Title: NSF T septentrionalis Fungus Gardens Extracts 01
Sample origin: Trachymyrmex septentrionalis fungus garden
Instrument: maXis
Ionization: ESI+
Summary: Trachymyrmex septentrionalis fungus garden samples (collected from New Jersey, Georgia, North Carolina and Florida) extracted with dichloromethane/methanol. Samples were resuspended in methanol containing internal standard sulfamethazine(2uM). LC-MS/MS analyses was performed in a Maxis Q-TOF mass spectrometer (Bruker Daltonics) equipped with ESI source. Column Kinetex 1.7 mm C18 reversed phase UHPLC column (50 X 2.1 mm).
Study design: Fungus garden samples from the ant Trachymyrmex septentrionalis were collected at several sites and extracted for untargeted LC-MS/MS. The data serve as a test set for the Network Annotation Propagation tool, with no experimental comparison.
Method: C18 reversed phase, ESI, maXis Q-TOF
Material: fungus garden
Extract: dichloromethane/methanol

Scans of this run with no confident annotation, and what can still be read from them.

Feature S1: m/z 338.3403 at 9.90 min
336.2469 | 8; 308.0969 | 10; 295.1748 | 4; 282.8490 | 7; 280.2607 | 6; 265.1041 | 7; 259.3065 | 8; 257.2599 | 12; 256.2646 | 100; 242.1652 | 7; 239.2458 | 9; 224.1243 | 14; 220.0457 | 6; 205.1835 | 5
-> Ion formula C22H44NO+; adduct and structure open. A better scan would help confirm this.

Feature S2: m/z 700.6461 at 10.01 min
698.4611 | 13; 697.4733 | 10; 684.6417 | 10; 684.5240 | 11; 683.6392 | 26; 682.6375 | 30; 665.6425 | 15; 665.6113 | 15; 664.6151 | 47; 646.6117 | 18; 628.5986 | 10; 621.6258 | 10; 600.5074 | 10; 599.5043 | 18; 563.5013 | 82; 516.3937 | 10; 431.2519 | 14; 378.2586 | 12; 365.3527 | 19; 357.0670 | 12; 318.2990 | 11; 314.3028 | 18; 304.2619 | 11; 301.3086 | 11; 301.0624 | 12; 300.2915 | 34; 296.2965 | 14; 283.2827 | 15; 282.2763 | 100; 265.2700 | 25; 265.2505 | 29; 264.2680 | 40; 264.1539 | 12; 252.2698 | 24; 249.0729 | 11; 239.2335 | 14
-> Precursor loses H2O to 682.6375, H2O + NH3 to 665.6113. Fragments: 646.6117 C42H80NO3+, 318.2990 C18H40NO3+, 304.2619 C20H34NO+, 301.3086 C19H41O2+, 264.2680 C18H34N+. Ion formula C42H86NO6+; adduct and structure open.

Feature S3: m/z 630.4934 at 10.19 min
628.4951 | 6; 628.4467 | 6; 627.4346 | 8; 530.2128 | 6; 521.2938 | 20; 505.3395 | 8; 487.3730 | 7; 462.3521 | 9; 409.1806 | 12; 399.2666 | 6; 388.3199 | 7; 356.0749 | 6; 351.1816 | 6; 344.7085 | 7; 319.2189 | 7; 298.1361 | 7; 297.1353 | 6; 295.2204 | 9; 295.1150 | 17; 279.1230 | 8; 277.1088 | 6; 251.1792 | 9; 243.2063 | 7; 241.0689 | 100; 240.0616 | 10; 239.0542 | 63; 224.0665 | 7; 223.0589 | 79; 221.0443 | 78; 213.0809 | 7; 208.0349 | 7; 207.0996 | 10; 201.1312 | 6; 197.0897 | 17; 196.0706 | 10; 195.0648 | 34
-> Assigned ions: 239.0542 C11H11O6+, 223.0589 C11H11O5+, 221.0443 C11H9O5+. Tentative composition C35H68NO8+.

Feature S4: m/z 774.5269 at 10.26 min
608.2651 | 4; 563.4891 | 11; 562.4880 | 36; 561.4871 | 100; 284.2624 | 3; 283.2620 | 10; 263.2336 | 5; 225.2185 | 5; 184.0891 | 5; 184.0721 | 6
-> Fragments: 561.4871 C36H65O4+, 283.2620 C18H35O2+. Tentative composition C41H77NO10P+.

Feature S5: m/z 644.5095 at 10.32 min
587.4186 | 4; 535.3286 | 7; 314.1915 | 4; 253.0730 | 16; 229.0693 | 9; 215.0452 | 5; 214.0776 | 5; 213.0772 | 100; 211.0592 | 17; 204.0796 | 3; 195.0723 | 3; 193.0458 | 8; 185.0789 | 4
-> A weak lead: HexCer 30:1;O2, C36H69NO8, [M+H]+. A better scan would help confirm this.

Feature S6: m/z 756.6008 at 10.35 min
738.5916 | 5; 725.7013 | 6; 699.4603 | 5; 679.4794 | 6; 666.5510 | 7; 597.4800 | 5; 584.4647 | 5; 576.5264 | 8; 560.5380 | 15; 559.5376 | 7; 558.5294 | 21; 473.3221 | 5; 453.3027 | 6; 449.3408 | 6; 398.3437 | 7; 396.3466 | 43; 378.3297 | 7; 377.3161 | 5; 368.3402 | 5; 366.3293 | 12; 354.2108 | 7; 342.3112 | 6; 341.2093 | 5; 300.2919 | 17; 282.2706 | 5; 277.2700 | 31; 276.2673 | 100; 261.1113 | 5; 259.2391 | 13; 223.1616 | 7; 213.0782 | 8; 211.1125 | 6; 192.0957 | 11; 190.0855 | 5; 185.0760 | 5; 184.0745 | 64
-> Fragment formulas: 396.3466 C24H46NO3+, 342.3112 C19H40N3O2+, 276.2673 C19H34N+, 211.1125 C15H15O+. A weak lead: SM 37:4;O2, C42H79N2O6P, [M+NH4]+.

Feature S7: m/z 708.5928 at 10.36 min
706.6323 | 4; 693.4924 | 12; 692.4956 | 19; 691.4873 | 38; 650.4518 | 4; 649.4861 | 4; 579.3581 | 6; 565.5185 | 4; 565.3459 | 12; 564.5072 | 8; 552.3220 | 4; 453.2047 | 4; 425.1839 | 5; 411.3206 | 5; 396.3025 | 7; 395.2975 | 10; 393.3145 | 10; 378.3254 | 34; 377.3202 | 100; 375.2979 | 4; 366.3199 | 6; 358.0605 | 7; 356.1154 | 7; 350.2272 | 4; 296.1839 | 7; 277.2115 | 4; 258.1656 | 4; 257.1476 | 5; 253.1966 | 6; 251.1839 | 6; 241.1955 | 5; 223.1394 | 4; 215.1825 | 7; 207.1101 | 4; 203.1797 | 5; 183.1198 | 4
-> Tentative composition C46H78NO4+. A better scan would help confirm this.

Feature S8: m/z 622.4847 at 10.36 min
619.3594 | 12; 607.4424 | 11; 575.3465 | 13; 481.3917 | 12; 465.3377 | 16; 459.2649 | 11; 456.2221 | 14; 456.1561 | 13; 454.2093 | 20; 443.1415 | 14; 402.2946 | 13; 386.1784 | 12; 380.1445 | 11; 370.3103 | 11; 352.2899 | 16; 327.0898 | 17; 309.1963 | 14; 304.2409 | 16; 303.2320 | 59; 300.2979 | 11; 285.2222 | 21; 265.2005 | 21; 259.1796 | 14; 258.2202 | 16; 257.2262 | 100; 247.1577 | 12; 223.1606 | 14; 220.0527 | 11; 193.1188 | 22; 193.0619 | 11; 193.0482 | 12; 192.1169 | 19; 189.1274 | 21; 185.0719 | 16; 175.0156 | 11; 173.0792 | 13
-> Tentative composition C40H64NO4+. A better scan would help confirm this.
